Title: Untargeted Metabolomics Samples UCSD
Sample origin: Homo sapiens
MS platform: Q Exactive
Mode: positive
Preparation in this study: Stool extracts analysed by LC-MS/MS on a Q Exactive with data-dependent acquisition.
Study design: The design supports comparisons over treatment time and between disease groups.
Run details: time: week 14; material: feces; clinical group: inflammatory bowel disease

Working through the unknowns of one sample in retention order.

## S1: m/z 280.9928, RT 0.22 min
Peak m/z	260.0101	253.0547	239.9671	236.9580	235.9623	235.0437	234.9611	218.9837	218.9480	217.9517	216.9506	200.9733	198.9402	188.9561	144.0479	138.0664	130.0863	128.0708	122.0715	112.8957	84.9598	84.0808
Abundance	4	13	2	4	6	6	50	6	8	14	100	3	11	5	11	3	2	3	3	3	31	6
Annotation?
Reads as inorganic or metal-containing ion.

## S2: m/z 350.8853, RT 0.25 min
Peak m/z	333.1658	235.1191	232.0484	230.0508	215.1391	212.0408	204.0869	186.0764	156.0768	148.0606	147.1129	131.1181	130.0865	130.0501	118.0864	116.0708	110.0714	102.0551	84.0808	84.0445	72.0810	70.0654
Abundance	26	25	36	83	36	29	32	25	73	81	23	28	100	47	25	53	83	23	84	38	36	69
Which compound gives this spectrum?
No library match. Formula: undetermined. Fragments with one fitting formula: 148.0606 C5H10NO4+, 147.1129 C6H15N2O2+, 131.1181 C6H15N2O+, 130.0865 C6H12NO2+, 130.0501 C5H8NO3+, 118.0864 C5H12NO2+, 116.0708 C5H10NO2+, 110.0714 C5H8N3+, 102.0551 C4H8NO2+, 84.0808 C5H10N+, 84.0445 C4H6NO+, 72.0810 C4H10N+, 70.0654 C4H8N+.

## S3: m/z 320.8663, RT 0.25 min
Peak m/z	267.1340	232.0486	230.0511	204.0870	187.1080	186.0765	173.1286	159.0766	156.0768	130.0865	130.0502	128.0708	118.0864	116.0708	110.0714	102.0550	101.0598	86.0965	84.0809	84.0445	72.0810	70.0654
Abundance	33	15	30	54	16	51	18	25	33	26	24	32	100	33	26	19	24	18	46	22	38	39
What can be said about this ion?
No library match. Formula: undetermined. Fragments with one fitting formula: 118.0864 C5H12NO2+, 116.0708 C5H10NO2+, 110.0714 C5H8N3+, 102.0550 C4H8NO2+, 101.0598 C5H9O2+, 86.0965 C5H12N+, 84.0809 C5H10N+, 84.0445 C4H6NO+, 72.0810 C4H10N+, 70.0654 C4H8N+.

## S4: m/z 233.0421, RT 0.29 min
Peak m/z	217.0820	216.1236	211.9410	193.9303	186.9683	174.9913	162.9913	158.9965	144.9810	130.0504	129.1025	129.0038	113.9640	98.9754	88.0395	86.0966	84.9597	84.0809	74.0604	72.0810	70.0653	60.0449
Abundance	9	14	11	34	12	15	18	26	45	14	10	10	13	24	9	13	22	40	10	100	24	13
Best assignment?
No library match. Formula: undetermined. Fragments with one fitting formula: 130.0504 C5H8NO3+, 88.0395 C3H6NO2+, 84.0809 C5H10N+, 74.0604 C3H8NO+, 72.0810 C4H10N+, 70.0653 C4H8N+, 60.0449 C2H6NO+.

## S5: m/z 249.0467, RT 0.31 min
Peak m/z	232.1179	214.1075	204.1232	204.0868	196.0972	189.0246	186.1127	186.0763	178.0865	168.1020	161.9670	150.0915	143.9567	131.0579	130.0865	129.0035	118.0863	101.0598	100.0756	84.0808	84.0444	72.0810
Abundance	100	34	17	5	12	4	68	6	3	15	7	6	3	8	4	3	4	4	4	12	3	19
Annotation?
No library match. Formula: undetermined.

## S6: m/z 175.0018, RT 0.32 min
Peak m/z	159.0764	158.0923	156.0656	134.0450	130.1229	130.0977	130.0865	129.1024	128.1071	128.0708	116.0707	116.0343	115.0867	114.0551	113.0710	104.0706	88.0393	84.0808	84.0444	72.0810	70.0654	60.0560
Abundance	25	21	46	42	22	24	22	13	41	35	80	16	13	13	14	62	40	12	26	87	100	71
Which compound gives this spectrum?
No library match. Formula: undetermined.

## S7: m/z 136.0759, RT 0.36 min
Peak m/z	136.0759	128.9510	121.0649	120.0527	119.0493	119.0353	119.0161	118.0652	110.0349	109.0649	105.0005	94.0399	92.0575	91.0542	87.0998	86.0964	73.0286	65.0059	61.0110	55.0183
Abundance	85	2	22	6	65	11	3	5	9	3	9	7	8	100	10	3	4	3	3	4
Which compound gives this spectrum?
The ion is C8H10NO+. This scan alone may not settle the call.
Peak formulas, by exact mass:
136.0759 precursor
119.0493 C8H7O+
118.0652 C8H8N+
91.0542 C7H7+

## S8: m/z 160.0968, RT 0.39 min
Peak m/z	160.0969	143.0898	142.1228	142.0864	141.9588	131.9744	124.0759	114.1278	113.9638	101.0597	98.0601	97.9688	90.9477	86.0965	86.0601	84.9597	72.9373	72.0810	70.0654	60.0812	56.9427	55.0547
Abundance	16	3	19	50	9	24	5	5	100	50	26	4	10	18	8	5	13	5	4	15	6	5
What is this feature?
C7H14NO3+; most likely C7H13NO3 as [M+H]+. No structure assigned.

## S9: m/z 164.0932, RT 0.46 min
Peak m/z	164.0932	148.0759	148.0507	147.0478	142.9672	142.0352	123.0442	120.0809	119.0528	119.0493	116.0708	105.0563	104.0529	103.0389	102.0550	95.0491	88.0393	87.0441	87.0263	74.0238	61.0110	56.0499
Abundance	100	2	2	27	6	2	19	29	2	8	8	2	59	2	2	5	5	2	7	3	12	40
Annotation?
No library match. Formula: undetermined. Fragments with one fitting formula: 120.0809 C8H10N+, 116.0708 C5H10NO2+, 95.0491 C6H7O+, 88.0393 C3H6NO2+, 56.0499 C3H6N+.

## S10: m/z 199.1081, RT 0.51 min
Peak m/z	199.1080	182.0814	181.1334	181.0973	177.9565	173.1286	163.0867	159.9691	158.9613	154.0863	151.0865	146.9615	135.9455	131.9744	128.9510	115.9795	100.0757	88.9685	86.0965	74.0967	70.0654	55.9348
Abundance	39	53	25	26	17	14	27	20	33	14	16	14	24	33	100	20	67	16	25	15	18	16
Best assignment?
The ion is C9H15N2O3+. This scan alone may not settle the call.

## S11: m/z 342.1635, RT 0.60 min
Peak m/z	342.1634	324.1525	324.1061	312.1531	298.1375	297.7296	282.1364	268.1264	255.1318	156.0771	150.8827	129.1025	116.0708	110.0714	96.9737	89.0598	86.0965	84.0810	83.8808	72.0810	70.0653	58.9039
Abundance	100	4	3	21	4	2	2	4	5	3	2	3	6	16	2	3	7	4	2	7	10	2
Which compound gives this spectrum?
Tentative composition C13H25N3NaO6+.
Peak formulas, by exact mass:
342.1634 precursor
324.1525 C13H23N3NaO5+
312.1531 C12H23N3NaO5+
298.1375 C11H21N3NaO5+
268.1264 C10H19N3NaO4+
255.1318 C10H20N2NaO4+
156.0771 C6H10N3O2+
129.1025 C6H13N2O+
116.0708 C5H10NO2+
110.0714 C5H8N3+
89.0598 C4H9O2+
86.0965 C5H12N+
84.0810 C5H10N+
72.0810 C4H10N+
70.0653 C4H8N+

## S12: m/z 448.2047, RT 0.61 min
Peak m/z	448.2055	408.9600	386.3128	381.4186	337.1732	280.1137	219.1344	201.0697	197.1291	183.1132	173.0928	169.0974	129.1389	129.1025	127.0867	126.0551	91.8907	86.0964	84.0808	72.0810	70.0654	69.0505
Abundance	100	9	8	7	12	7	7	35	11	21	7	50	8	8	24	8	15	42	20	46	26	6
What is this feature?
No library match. Formula candidates: C20H31N3NaO7+ 0.12. Fragments with one fitting formula: 169.0974 C8H13N2O2+, 129.1389 C7H17N2+, 129.1025 C6H13N2O+, 127.0867 C6H11N2O+, 126.0551 C6H8NO2+, 86.0964 C5H12N+, 84.0808 C5H10N+, 72.0810 C4H10N+, 70.0654 C4H8N+.

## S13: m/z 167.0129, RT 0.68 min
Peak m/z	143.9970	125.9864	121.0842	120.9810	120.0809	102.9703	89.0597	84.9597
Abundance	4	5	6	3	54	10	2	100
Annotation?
Likely calcium adduct ion: CaC5H7N2O2+.

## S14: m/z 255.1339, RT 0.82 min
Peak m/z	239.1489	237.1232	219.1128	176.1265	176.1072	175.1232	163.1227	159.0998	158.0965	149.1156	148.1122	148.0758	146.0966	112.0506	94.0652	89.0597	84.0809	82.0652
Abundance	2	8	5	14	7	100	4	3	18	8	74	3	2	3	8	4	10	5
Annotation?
[M+H]+ of C12H18N2O4; best candidate, uncertain: pyrraline, NC(CCCCn1c(C=O)ccc1CO)C(=O)O. Class: Carboxylic acids and derivatives.
Ranked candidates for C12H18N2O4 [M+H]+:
0.69 pyrraline, NC(CCCCn1c(C=O)ccc1CO)C(=O)O
0.04 NC(CCCCc1cc(CO)[nH]c1C=O)C(=O)O
0.27 something else
Peak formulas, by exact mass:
237.1232 C12H17N2O3+
219.1128 C12H15N2O2+
176.1072 C11H14NO+
175.1232 C11H15N2+
158.0965 C11H12N+
148.1122 C10H14N+
94.0652 C6H8N+
84.0809 C5H10N+
82.0652 C5H8N+

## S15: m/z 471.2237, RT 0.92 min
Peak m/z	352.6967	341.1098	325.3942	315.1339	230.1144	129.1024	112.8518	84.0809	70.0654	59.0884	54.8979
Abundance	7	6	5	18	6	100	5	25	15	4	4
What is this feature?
C24H31N4O6+; most likely C24H30N4O6 as [M+H]+. No structure assigned. Class: Carboxylic acids and derivatives.
Peak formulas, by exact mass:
315.1339 C17H19N2O4+
230.1144 C9H16N3O4+
129.1024 C6H13N2O+
84.0809 C5H10N+
70.0654 C4H8N+
